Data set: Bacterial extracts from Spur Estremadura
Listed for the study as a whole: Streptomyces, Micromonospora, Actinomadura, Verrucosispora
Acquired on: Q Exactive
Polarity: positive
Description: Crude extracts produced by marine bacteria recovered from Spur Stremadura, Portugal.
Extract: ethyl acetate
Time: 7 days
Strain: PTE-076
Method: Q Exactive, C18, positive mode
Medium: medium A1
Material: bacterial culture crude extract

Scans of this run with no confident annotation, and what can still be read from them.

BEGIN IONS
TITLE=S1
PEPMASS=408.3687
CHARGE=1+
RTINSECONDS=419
363.310 100 C20H43O5+ (loss of C2H7N)
89.060 63
195.122 40 C8H19O5+
133.086 30
408.368 22 precursor
85.102 10 C6H13+
184.890 8
149.023 7
173.949 6
151.096 5 C6H15O4+
181.861 5
END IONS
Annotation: Tentatively 2-[2-[2-(2-tetradecoxyethoxy)ethoxy]ethoxy]ethanol, CCCCCCCCCCCCCCOCCOCCOCCOCCO or a related isomer (C22H46O5, [M+NH4]+). Likely class: Organooxygen compounds.
Structure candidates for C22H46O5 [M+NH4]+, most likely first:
  2-[2-[2-(2-tetradecoxyethoxy)ethoxy]ethoxy]ethanol, CCCCCCCCCCCCCCOCCOCCOCCOCCO, p=0.69
  other, p=0.31

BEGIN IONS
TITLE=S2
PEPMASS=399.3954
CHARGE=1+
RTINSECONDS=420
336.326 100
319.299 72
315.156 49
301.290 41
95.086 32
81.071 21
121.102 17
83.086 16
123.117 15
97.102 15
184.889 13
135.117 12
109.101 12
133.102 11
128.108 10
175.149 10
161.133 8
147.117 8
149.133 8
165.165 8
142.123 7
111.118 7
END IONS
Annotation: Small ions: 161.133 C12H17+, 149.133 C11H17+, 147.117 C11H15+, 142.123 C8H16NO+, 135.117 C10H15+, 128.108 C7H14NO+, 123.117 C9H15+, 121.102 C9H13+, 109.101 C8H13+, 97.102 C7H13+, 95.086 C7H11+.

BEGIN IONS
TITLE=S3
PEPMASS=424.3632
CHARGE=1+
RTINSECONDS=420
89.060 100
133.086 60
407.336 37 C22H47O6+ (loss of NH3)
239.149 22 C10H23O6+ (loss of C12H27N)
85.102 20 C6H13+
177.112 14
257.247 6
149.023 5
151.096 5 C6H15O4+
85.065 4 C5H9O+
91.055 4
80.949 3
195.123 3
97.102 3
END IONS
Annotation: Tentatively Laureth-5, CCCCCCCCCCCCOCCOCCOCCOCCOCCO or a related isomer (C22H46O6, [M+NH4]+). Likely class: Organooxygen compounds.
Structure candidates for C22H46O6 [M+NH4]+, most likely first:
  Laureth-5, CCCCCCCCCCCCOCCOCCOCCOCCOCCO, p=0.68
  other, p=0.32

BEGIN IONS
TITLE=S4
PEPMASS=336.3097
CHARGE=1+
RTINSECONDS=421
89.060 100
151.096 68 C6H15O4+ (loss of C12H27N)
319.283 31 C18H39O4+ (loss of NH3)
133.086 27
85.102 17 C6H13+
90.977 13
158.964 9
97.102 5 C7H13+
107.071 5 C4H11O3+
226.951 4
95.086 4
81.070 3
80.948 3
END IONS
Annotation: Tentatively Triethylene Glycol Monododecyl Ether, CCCCCCCCCCCCOCCOCCOCCO or a related isomer (C18H38O4, [M+NH4]+). Likely class: Organooxygen compounds.
Structure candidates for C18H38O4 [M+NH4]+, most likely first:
  Triethylene Glycol Monododecyl Ether, CCCCCCCCCCCCOCCOCCOCCO, p=0.63
  2-[2-[2-(10-methylundecoxy)ethoxy]ethoxy]ethanol, CC(C)CCCCCCCCCOCCOCCOCCO, p=0.06
  2-[2-[2-(3-methylundecoxy)ethoxy]ethoxy]ethanol, CCCCCCCCC(C)CCOCCOCCOCCO, p=0.05
  2-[2-[2-(9-methylundecoxy)ethoxy]ethoxy]ethanol, CCC(C)CCCCCCCCOCCOCCOCCO, p=0.04
  2-[2-[2-(5-methylundecoxy)ethoxy]ethoxy]ethanol, CCCCCCC(C)CCCCOCCOCCOCCO, p=0.03
  other, p=0.19

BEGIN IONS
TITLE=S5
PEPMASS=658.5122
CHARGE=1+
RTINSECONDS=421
89.060 100 C4H9O2+
133.086 72 C6H13O3+
177.112 22 C8H17O4+
459.281 20 C20H43O11+ (loss of C13H29N)
170.082 6 C8H12NO3+
87.045 6 C4H7O2+
131.070 5 C6H11O3+
283.175 4 C12H27O7+
415.255 4 C18H39O10+
175.097 4
303.218 3
515.337 3
END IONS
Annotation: Ion C33H72NO11+, likely [M+NH4]+ of C33H68O11; structure open. Likely class: Organooxygen compounds.
Structure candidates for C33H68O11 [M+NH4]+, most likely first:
  C13-Alcohol-10-ethoxylate, CCCCCCCCCCCCCOCCOCCOCCOCCOCCOCCOCCOCCOCCOCCO, p=0.23
  CCCCCCCCCCCC(C)OCCOCCOCCOCCOCCOCCOCCOCCOCCOCCO, p=0.20
  CC(C)CCCCCCCCCCOCCOCCOCCOCCOCCOCCOCCOCCOCCOCCO, p=0.05
  other, p=0.52

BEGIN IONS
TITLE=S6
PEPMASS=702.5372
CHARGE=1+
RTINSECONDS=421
89.060 100 C4H9O2+
133.086 68 C6H13O3+
177.112 21 C8H17O4+
503.303 14
87.045 11 C4H7O2+
644.405 7
221.138 6 C10H21O5+
131.071 4 C6H11O3+
511.121 4
482.029 4
181.159 4
421.667 3
END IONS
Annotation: Ion C35H76NO12+, likely [M+NH4]+ of C35H72O12; structure open. Likely class: Organooxygen compounds.
Structure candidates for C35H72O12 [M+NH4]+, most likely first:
  CCCCCCCCCCCCCOCCOCCOCCOCCOCCOCCOCCOCCOCCOCCOCCO, p=0.46
  CC(C)CCCCCCCCCCOCCOCCOCCOCCOCCOCCOCCOCCOCCOCCOCCO, p=0.04
  other, p=0.50

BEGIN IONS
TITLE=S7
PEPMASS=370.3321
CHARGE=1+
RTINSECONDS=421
106.087 100 C4H12NO2+
88.076 44 C4H10NO+
370.331 18 precursor
309.278 12 C20H37O2+ (loss of C2H7NO)
352.321 5 C22H42NO2+ (loss of H2O)
END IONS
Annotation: Probably FA 18:1 amide of diethanolamine, C22H43NO3, as [M+H]+.

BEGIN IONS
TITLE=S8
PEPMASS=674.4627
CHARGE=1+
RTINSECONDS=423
267.123 100 C14H19O5+
323.185 88 C18H27O5+
527.301 39
415.176 35
471.237 28
163.112 28 C11H15O+
489.249 19 C27H37O8+ (loss of C12H27N)
433.186 18 C23H29O8+
219.174 14 C15H23O+
107.049 12 C7H7O+ hydroxybenzyl
83.050 11 C5H7O+
149.060 9 C9H9O2+
545.307 6
379.247 5 C22H35O5+
161.081 5 C7H13O4+
101.060 4 C5H9O2+
205.123 3
END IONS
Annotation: Likely CC(C)(C)c1cc(CCC(=O)OCC(CO)(CO)COC(=O)CCc2cc(C(C)(C)C)c(O)c(C(C)(C)C)c2)cc(C(C)(C)C)c1O (C39H60O8, [M+NH4]+). Likely class: Benzene and substituted derivatives.
Structure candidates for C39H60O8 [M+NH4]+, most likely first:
  CC(C)(C)c1cc(CCC(=O)OCC(CO)(CO)COC(=O)CCc2cc(C(C)(C)C)c(O)c(C(C)(C)C)c2)cc(C(C)(C)C)c1O, p=0.77
  other, p=0.23

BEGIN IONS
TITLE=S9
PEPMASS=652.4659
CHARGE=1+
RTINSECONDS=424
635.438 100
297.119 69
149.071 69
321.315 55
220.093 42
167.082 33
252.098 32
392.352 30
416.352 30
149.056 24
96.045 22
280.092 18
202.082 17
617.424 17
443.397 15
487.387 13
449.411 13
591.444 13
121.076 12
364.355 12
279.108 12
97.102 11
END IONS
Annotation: Small ions: 167.082 C8H11N2O2+, 121.076 C7H9N2+, 97.102 C7H13+, 96.045 C5H6NO+. Tentative formulas, best first: C34H62N5O7+ 0.30.

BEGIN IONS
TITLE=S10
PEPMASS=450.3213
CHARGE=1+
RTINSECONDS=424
113.096 100 C7H13O+
141.127 61 C9H17O+
149.023 48 C8H5O3+
85.102 42 C6H13+
123.117 12 C9H15+
127.112 11 C8H15O+
109.101 8 C8H13+
85.065 6 C5H9O+
127.148 6 C9H19+
80.948 6
95.086 6 C7H11+
246.211 5
393.436 5
342.976 5
117.980 5
308.703 4
90.977 4
106.013 4
123.040 4
83.049 4
END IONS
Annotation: Ion C26H44NO5+, likely [M+NH4]+ of C26H40O5; structure open. Likely class: Benzene and substituted derivatives.

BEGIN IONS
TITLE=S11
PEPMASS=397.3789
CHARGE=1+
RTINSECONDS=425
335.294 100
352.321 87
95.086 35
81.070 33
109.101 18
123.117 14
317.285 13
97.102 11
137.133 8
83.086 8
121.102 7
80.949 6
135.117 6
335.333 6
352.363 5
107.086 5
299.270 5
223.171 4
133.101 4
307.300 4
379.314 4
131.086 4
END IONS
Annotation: Mass differences fit C2H7N to 352.321. Small ions: 137.133 C10H17+, 135.117 C10H15+, 123.117 C9H15+, 121.102 C9H13+, 109.101 C8H13+, 107.086 C8H11+, 95.086 C7H11+, 83.086 C6H11+, 81.070 C6H9+. Tentative formulas, best first: C24H49N2O2+ 0.35.

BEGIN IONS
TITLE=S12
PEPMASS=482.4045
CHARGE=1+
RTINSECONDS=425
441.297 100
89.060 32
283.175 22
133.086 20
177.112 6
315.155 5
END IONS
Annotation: Ion C25H56NO7+, likely [M+NH4]+ of C25H52O7; structure open. Much of the strong signal is not assigned to this ion.

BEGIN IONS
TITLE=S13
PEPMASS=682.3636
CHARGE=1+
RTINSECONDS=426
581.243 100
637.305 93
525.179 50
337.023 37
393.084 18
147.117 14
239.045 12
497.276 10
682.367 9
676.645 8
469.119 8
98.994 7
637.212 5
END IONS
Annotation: Mass differences fit C2H7N to 637.305. Small ions: 147.117 C11H15+.

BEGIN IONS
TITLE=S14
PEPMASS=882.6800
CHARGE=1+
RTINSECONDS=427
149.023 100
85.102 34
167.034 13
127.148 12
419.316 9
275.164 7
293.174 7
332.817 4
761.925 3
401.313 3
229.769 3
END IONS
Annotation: Small ions: 127.148 C9H19+, 85.102 C6H13+.

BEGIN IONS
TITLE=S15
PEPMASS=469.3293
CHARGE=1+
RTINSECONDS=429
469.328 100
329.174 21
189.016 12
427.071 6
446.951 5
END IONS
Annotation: The ion is C28H46NaO4+. A better scan would help confirm this.

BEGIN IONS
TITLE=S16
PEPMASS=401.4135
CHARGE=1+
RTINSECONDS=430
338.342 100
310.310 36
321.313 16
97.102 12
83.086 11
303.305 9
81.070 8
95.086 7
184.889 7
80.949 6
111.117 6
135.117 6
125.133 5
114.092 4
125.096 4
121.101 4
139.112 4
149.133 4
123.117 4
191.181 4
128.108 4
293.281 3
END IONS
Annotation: Small ions: 135.117 C10H15+, 111.117 C8H15+, 97.102 C7H13+, 95.086 C7H11+, 81.070 C6H9+.

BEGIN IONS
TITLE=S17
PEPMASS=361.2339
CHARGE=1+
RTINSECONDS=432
172.115 100 C9H18NS+ (loss of C9H19NOS)
116.053 59 C5H10NS+
156.138 25 C9H18NO+
100.076 4
232.082 4
END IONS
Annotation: Best ion formula, uncertain: C18H37N2OS2+.
Structure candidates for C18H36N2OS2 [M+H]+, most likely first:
  CCCCN(CCCC)C(=S)OC(=S)N(CCCC)CCCC (in silico), p=0.14
  other, p=0.86

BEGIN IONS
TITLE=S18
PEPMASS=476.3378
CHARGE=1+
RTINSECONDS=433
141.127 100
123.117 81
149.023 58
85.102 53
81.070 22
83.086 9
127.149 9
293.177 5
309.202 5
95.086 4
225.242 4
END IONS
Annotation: Tentative formulas, best first: C28H46NO5+ 0.82. Assuming C28H46NO5+: assigned ions: 149.023 C8H5O3+, 141.127 C9H17O+, 127.149 C9H19+, 123.117 C9H15+, 85.102 C6H13+, 83.086 C6H11+, 81.070 C6H9+.

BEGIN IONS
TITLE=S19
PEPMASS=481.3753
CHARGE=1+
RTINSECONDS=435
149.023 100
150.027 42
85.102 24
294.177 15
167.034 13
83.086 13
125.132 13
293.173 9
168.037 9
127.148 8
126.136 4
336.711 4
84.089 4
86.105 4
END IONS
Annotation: Small ions: 127.148 C9H19+, 125.132 C9H17+, 85.102 C6H13+, 83.086 C6H11+.

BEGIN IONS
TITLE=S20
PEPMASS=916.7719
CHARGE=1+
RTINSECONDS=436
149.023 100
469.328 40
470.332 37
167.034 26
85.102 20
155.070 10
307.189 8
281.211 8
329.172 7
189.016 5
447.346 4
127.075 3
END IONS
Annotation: Small ions: 155.070 C8H11O3+, 85.102 C6H13+.

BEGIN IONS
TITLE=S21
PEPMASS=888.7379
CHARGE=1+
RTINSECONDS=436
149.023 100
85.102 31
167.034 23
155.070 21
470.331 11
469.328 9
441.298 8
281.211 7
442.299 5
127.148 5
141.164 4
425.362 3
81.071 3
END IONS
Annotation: Small ions: 155.070 C8H11O3+, 85.102 C6H13+.

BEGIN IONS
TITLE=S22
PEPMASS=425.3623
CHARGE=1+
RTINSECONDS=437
155.070 100 C8H11O3+
85.102 96 C6H13+
81.070 44 C6H9+
109.065 25 C7H9O+
127.075 22 C7H11O2+
127.148 10 C9H19+
173.081 6 C8H13O4+
END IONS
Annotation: Likely DINCH, CC(C)CCCCCCOC(=O)C1CCCCC1C(=O)OCCCCCCC(C)C (C26H48O4, [M+H]+). Likely class: Fatty Acyls.
Structure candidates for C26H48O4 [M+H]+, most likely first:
  DINCH, CC(C)CCCCCCOC(=O)C1CCCCC1C(=O)OCCCCCCC(C)C, p=0.82
  dinonyl cyclohexane-1,2-dicarboxylate, CCCCCCCCCOC(=O)C1CCCCC1C(=O)OCCCCCCCCC, p=0.04
  other, p=0.14
